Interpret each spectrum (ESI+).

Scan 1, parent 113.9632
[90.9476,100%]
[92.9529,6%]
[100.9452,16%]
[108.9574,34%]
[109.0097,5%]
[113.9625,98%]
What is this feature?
Probably not a sample metabolite as such: iron adduct ion, FeC2H4NO+. A better scan would help confirm this. Retention time: 747 s.

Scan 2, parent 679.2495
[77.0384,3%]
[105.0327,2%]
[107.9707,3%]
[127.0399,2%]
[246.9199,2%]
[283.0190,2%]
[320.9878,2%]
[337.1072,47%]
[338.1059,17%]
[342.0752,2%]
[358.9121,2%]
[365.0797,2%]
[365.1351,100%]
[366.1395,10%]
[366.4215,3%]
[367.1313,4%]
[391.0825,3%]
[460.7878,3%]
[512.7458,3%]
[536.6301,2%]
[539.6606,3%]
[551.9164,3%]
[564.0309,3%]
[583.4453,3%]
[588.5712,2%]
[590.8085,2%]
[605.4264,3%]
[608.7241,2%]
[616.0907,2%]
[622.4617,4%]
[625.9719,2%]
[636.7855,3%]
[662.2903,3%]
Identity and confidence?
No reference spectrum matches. Candidate ion formulas, none certain: C35H39N2O12+, score 0.08. Retention time: 760 s.

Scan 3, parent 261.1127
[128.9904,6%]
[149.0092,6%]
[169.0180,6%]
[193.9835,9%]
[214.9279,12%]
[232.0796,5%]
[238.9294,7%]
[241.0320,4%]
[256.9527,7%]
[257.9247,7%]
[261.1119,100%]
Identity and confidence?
Tentative composition C15H17O4+. A better scan would help confirm this. Retention time: 762 s.

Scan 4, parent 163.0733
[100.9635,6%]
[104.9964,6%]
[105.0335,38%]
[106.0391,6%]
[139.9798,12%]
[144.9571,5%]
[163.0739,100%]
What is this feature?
Tentative composition C8H12NaO2+. Retention time: 765 s.

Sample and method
Sample origin: Homo sapiens
Instrument: maXis
Study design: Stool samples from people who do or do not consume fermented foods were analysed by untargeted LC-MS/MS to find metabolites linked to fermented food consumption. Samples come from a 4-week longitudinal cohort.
Sample metadata: material: feces
Data set: Danone fermentation study
